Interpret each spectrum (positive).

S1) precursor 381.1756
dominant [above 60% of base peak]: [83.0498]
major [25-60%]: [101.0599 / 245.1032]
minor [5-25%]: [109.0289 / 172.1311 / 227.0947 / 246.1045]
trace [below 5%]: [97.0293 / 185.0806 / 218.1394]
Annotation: Fragments with one fitting formula: 109.0289 C6H5O2+, 101.0599 C5H9O2+, 83.0498 C5H7O+. No formula scored well. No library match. It comes off at 3.1 min.

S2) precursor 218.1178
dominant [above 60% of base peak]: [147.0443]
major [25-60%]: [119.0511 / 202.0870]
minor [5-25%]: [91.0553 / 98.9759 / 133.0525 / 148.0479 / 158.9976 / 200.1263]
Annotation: Best ion formula, uncertain: C13H16NO2+. May be an in-source fragment. Confidence 0.85. It comes off at 1.3 min.
Peak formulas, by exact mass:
147.0443 C9H7O2+
202.0870 C12H12NO2+

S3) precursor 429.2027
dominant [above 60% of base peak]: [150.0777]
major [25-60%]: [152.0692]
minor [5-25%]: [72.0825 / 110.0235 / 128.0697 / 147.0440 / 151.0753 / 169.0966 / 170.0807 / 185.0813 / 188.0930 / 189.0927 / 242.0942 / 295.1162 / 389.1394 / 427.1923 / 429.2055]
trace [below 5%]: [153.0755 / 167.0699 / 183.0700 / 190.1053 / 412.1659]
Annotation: Likely formula C23H28N2O6 ([M+H]+, ion C23H29N2O6+). A better scan would help confirm this. Confidence 0.84. It comes off at 3.2 min.
Peak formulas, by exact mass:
110.0235 C5H4NO2+
128.0697 C6H10NO2+
147.0440 C9H7O2+
150.0777 C8H10N2O+•
151.0753 C9H11O2+
153.0755 C5H13O5+
167.0699 C9H11O3+
169.0966 C8H13N2O2+
170.0807 C8H12NO3+
185.0813 C9H13O4+
295.1162 C15H19O6+
429.2055 precursor

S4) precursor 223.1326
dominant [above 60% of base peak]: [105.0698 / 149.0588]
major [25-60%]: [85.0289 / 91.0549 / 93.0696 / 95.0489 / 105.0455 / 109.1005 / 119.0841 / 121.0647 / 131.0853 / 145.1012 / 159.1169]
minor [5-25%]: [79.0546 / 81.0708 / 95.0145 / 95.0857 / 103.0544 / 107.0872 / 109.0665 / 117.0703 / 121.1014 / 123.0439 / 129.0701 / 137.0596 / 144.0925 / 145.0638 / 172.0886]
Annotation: Likely formula C13H18O3 ([M+H]+, ion C13H19O3+). Confidence 0.88. It comes off at 3.2 min.
Peak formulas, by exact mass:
79.0546 C6H7+
85.0289 C4H5O2+
91.0549 C7H7+
93.0696 C7H9+
95.0489 C6H7O+
95.0857 C7H11+
103.0544 C8H7+
105.0698 C8H9+
109.1005 C8H13+
117.0703 C9H9+
121.0647 C8H9O+
121.1014 C9H13+
123.0439 C7H7O2+
129.0701 C10H9+
131.0853 C10H11+
137.0596 C8H9O2+
144.0925 C11H12+•
145.0638 C10H9O+
145.1012 C11H13+
149.0588 C9H9O2+
159.1169 C12H15+
172.0886 C12H12O+•

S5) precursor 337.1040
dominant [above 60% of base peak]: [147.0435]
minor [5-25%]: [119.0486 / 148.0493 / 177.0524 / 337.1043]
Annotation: No formula scored well. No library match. It comes off at 3.1 min.

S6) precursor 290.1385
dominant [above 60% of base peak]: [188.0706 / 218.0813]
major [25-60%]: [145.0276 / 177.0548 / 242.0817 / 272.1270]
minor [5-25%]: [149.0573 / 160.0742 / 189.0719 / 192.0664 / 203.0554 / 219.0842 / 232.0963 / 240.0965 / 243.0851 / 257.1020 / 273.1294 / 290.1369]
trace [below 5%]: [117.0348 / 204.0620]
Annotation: Likely formula C16H19NO4 ([M+H]+, ion C16H20NO4+). Class: Quinolines and derivatives. Confidence 0.86. It comes off at 3.1 min.
Ranked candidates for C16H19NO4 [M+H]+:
0.12 Balfourodine, COc1cccc2c(=O)c3c(n(C)c12)OC(C(C)(C)O)C3
0.12 COc1cccc2c3c(c(=O)n(C)c12)CC(C(C)(C)O)O3
0.07 COc1c2c(nc3c(OC)cccc13)OC(C)(C)C(O)C2
0.04 COc1c2c(nc3c(OC)cccc13)OC(C(C)(C)O)C2
0.65 none of these
Peak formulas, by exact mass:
145.0276 C9H5O2+
177.0548 C10H9O3+
188.0706 C11H10NO2+
218.0813 C12H12NO3+
232.0963 C13H14NO3+
242.0817 C14H12NO3+
272.1270 C16H18NO3+
290.1369 precursor

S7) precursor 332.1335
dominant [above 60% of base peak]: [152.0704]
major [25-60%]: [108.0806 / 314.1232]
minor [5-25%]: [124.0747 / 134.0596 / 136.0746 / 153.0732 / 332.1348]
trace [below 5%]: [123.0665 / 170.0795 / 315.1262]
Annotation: Tentatively Pyridoxine + O-Hex, Cc1ncc(COC2OC(CO)C(O)C(O)C2O)c(CO)c1O or a related isomer (C14H21NO8, [M+H]+). Class: Pyridines and derivatives. Confidence 0.67. It comes off at 0.3 min.
Ranked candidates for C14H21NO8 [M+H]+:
0.24 Pyridoxine + O-Hex, Cc1ncc(COC2OC(CO)C(O)C(O)C2O)c(CO)c1O
0.06 Cc1ncc(COCC2OC(O)C(O)C(O)C2O)c(CO)c1O
0.04 Cc1ncc(COC2(CO)OC(CO)C(O)C2O)c(CO)c1O
0.66 none of these
Peak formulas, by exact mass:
108.0806 C7H10N+
124.0747 C7H10NO+
134.0596 C8H8NO+
136.0746 C8H10NO+
152.0704 C8H10NO2+
314.1232 C14H20NO7+
332.1348 precursor

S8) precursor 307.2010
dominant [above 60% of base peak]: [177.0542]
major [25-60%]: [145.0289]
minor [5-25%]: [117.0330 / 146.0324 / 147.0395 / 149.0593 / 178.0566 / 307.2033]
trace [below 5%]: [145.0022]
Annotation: Best ion formula, uncertain: C17H27N2O3+. Confidence 0.69. It comes off at 2.1 min.
Peak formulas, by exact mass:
117.0330 C8H5O+
145.0289 C9H5O2+
149.0593 C9H9O2+
177.0542 C10H9O3+
307.2033 precursor

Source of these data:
Source given for the study: food metagenome
Instrument: maXis
Preparation in this study: Standard ethanol extraction; C18 reversed-phase UHPLC; Bruker maXis Impact QTOF, positive polarity data-dependent LC-MS/MS.
Material: lime leaf
Extract: ethanol
Method: dilution 1x
Dataset: GFOP - Food - Plate16 fruit/veg
MassIVE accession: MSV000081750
